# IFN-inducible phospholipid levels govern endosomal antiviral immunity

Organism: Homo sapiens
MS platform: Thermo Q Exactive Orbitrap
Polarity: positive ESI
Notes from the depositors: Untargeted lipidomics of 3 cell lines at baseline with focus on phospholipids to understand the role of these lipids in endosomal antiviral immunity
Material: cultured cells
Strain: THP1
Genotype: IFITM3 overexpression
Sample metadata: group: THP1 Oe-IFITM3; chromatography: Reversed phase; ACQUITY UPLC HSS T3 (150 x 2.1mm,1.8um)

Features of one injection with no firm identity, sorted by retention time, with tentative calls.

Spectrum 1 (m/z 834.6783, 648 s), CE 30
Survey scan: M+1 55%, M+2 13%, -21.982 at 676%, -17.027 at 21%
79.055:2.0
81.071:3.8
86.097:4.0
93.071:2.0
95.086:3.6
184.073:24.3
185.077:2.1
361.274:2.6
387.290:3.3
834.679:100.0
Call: Small ions: 95.086 C7H11+, 93.071 C7H9+, 86.097 C5H12N+, 81.071 C6H9+, 79.055 C6H7+.

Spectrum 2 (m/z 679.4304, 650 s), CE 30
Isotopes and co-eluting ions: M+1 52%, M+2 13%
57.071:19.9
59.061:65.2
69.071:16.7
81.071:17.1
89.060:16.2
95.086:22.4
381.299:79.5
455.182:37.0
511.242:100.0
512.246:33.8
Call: Small ions: 95.086 C7H11+, 89.060 C4H9O2+, 81.071 C6H9+, 69.071 C5H9+, 59.061 C2H7N2+, 57.071 C4H9+. Commonly read as 89.060 (polyethylene glycol unit), though other structures fit.

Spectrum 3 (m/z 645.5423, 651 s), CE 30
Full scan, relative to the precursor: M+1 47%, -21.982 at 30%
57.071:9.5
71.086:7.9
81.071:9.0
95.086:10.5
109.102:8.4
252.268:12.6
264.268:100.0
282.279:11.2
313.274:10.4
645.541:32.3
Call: Composition C39H74NaO5+; not identified further. Another ion of the same compound would help confirm this. Much of the strong signal is not assigned to this ion.

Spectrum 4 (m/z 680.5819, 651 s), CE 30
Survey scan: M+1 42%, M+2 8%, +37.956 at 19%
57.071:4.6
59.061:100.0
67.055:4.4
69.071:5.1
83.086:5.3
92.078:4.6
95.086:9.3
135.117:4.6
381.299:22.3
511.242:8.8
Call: Ion formula probably C41H78NO6+. Much of the strong signal is not assigned to this ion.

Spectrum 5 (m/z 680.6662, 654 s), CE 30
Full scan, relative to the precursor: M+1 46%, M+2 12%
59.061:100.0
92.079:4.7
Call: Tentative formulas, best first: C42H86N3O3+ 0.80. The first would be C42H85N3O3 as [M+H]+. Small ions: 59.061 C2H7N2+.

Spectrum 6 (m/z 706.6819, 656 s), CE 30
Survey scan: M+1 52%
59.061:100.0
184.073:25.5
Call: Tentative formulas, best first: C44H88N3O3+ 0.47. Small ions: 59.061 C2H7N2+.

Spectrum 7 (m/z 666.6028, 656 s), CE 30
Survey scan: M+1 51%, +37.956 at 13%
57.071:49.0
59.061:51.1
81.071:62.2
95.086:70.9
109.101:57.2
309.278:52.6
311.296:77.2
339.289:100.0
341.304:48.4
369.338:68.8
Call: Composition C41H80NO5+; not identified further. Likely class: Glycerolipids. Estimated probability 1.00.
Annotated peaks: 369.338 C23H45O3+ | 311.296 C20H39O2+ | 109.101 C8H13+ | 95.086 C7H11+ | 81.071 C6H9+ | 57.071 C4H9+

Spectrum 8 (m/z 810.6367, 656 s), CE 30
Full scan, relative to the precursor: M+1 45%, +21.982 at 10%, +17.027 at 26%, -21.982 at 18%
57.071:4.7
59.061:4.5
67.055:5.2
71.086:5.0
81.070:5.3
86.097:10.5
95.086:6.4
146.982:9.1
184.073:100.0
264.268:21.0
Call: C47H89NO7P+; most likely C47H88NO7P as [M+H]+. No structure assigned. Likely class: Glycerophospholipids. Estimated probability 0.75.
Annotated peaks: 184.073 C5H15NO4P+ | 95.086 C7H11+ | 86.097 C5H12N+ | 81.070 C6H9+ | 71.086 C5H11+ | 67.055 C5H7+ | 57.071 C4H9+

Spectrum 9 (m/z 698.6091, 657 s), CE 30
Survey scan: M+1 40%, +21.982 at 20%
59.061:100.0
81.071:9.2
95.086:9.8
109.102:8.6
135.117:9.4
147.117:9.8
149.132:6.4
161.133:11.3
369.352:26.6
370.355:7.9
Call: Small ions: 161.133 C12H17+, 149.132 C11H17+, 147.117 C11H15+, 135.117 C10H15+, 109.102 C8H13+, 95.086 C7H11+, 81.071 C6H9+, 59.061 C2H7N2+.

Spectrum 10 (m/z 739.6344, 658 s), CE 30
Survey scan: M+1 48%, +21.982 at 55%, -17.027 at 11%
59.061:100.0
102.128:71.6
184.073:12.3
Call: Tentative formulas, best first: C47H83N2O4+ 0.47. Small ions: 102.128 C6H16N+, 59.061 C2H7N2+.

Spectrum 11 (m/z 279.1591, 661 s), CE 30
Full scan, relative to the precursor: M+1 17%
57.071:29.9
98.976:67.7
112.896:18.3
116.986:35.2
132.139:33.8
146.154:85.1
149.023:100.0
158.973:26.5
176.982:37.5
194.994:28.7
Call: Tentatively Dibutyl phthalate, CCCCOC(=O)c1ccccc1C(=O)OCCCC or a related isomer (C16H22O4, [M+H]+). Much of the strong signal is not assigned to this ion.

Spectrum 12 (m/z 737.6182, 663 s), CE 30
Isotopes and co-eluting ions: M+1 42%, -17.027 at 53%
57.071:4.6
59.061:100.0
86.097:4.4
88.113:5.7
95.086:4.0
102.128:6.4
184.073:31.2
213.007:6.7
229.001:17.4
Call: Tentative formulas, best first: C40H86N2O7P+ 0.31. Small ions: 102.128 C6H16N+, 88.113 C5H14N+, 59.061 C2H7N2+.

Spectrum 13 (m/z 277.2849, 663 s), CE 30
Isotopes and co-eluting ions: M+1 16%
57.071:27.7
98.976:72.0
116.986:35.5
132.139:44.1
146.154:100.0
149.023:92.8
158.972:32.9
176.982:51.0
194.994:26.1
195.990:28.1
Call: Small ions: 146.154 C8H20NO+, 132.139 C7H18NO+, 57.071 C4H9+.

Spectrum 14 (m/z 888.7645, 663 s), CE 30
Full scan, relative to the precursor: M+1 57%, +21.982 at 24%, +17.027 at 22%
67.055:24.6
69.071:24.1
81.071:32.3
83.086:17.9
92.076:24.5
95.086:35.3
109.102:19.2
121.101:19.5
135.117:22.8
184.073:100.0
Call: Small ions: 135.117 C10H15+, 121.101 C9H13+, 109.102 C8H13+, 95.086 C7H11+, 83.086 C6H11+, 81.071 C6H9+, 69.071 C5H9+, 67.055 C5H7+.

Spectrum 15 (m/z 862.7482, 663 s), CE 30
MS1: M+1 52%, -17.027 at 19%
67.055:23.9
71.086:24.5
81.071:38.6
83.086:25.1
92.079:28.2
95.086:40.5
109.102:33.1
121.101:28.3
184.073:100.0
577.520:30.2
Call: Small ions: 121.101 C9H13+, 109.102 C8H13+, 95.086 C7H11+, 83.086 C6H11+, 81.071 C6H9+, 71.086 C5H11+, 67.055 C5H7+.

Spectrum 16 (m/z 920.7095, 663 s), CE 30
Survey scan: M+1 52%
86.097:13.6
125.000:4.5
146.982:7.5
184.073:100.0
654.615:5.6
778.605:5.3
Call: Likely the lipid PC 46:5 (C54H98NO8P, [M+H]+). Estimated probability 0.82.
Annotated peaks: 184.073 C5H15NO4P+ | 125.000 C2H6O4P+ | 86.097 C5H12N+

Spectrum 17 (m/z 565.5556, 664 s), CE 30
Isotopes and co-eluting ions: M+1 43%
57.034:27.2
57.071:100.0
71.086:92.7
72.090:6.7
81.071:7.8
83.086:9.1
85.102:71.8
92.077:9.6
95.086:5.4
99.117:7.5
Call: Ion formula probably C37H73O3+.
Annotated peaks: 99.117 C7H15+ | 95.086 C7H11+ | 85.102 C6H13+ | 83.086 C6H11+ | 81.071 C6H9+ | 71.086 C5H11+ | 57.071 C4H9+ | 57.034 C3H5O+

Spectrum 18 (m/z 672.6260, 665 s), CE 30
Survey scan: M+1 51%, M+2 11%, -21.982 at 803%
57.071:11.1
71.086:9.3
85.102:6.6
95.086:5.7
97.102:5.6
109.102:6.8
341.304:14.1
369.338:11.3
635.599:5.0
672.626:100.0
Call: Composition C42H83NNaO3+; not identified further. Likely class: Sphingolipids. Another ion of the same compound would help confirm this. Estimated probability 0.98.
Annotated peaks: 672.626 precursor | 369.338 C23H45O3+ | 109.102 C8H13+ | 97.102 C7H13+ | 95.086 C7H11+ | 85.102 C6H13+ | 71.086 C5H11+ | 57.071 C4H9+

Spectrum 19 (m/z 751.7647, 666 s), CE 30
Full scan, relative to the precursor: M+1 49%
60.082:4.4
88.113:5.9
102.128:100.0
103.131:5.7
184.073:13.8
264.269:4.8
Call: Tentative formulas, best first: C48H99N2O3+ 0.40. Small ions: 102.128 C6H16N+, 88.113 C5H14N+.

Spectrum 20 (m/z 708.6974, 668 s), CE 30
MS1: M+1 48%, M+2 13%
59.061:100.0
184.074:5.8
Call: Tentative formulas, best first: C44H90N3O3+ 0.15. Small ions: 59.061 C2H7N2+.

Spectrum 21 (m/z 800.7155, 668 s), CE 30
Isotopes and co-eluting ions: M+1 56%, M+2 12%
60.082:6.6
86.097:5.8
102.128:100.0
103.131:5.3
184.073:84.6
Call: Small ions: 102.128 C6H16N+, 86.097 C5H12N+, 60.082 C3H10N+.

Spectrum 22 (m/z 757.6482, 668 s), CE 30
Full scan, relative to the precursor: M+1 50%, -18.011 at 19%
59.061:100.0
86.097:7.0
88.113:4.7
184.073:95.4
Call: Small ions: 86.097 C5H12N+, 59.061 C2H7N2+.

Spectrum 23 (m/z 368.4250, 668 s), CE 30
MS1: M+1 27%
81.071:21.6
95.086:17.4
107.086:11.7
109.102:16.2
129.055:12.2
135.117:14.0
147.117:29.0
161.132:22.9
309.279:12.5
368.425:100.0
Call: Tentative formulas, best first: C25H54N+ 0.87. Small ions: 161.132 C12H17+, 147.117 C11H15+, 135.117 C10H15+, 109.102 C8H13+, 107.086 C8H11+, 95.086 C7H11+, 81.071 C6H9+.

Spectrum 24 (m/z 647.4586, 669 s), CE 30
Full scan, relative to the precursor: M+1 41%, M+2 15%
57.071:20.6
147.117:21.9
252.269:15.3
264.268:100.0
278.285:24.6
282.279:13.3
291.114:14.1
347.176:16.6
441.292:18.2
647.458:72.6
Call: Ion formula probably C42H64O3P+. The call may need more than this one scan.

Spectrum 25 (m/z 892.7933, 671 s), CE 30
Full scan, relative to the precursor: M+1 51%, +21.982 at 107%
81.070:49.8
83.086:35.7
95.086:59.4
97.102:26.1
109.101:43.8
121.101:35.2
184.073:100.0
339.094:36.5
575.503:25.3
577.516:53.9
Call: Small ions: 121.101 C9H13+, 109.101 C8H13+, 97.102 C7H13+, 95.086 C7H11+, 83.086 C6H11+, 81.070 C6H9+.

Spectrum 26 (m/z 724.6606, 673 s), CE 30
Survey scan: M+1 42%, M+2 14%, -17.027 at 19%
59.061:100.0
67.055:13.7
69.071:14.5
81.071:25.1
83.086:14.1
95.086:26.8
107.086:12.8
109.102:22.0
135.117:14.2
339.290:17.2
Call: Small ions: 135.117 C10H15+, 109.102 C8H13+, 107.086 C8H11+, 95.086 C7H11+, 83.086 C6H11+, 81.071 C6H9+, 69.071 C5H9+, 67.055 C5H7+, 59.061 C2H7N2+.

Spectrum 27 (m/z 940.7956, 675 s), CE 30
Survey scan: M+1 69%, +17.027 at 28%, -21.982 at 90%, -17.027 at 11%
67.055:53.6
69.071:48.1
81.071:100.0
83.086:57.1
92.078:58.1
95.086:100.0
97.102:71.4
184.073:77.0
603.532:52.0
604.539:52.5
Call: Small ions: 97.102 C7H13+, 95.086 C7H11+, 83.086 C6H11+, 81.071 C6H9+, 69.071 C5H9+, 67.055 C5H7+.

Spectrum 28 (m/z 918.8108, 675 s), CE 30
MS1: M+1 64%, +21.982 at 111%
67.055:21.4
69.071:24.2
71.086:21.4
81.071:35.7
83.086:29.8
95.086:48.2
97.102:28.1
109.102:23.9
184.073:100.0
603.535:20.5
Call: Small ions: 109.102 C8H13+, 97.102 C7H13+, 95.086 C7H11+, 83.086 C6H11+, 81.071 C6H9+, 71.086 C5H11+, 69.071 C5H9+, 67.055 C5H7+.

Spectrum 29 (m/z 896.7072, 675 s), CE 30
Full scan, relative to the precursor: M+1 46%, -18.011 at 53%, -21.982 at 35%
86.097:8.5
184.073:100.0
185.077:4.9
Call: Likely the lipid PC 44:3 (C52H98NO8P, [M+H]+). Estimated probability 0.84.
Annotated peaks: 184.073 C5H15NO4P+ | 86.097 C5H12N+

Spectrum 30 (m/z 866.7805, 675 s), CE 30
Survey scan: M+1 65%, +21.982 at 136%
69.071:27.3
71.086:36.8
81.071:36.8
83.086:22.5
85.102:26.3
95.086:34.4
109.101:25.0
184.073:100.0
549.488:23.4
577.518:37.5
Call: Small ions: 109.101 C8H13+, 95.086 C7H11+, 85.102 C6H13+, 83.086 C6H11+, 81.071 C6H9+, 71.086 C5H11+, 69.071 C5H9+.

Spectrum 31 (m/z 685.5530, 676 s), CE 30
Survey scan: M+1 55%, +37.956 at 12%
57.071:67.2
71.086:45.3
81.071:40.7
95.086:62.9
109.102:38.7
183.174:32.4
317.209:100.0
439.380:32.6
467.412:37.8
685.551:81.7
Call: Small ions: 109.102 C8H13+, 95.086 C7H11+, 81.071 C6H9+, 71.086 C5H11+, 57.071 C4H9+.

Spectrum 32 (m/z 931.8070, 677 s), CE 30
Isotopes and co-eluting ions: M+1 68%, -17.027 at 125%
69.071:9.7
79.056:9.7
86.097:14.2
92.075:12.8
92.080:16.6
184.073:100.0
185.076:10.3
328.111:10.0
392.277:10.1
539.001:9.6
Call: Small ions: 86.097 C5H12N+.

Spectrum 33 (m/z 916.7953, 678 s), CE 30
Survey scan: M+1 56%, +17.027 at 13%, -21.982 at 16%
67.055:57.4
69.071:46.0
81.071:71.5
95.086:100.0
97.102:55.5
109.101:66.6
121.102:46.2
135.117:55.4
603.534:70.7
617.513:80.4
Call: Small ions: 121.102 C9H13+, 109.101 C8H13+, 97.102 C7H13+, 95.086 C7H11+, 81.071 C6H9+, 69.071 C5H9+, 67.055 C5H7+.

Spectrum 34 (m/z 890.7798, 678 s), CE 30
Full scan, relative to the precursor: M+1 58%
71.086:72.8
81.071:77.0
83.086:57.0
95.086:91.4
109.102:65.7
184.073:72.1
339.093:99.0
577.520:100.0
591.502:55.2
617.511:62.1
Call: Small ions: 109.102 C8H13+, 95.086 C7H11+, 83.086 C6H11+, 81.071 C6H9+, 71.086 C5H11+.
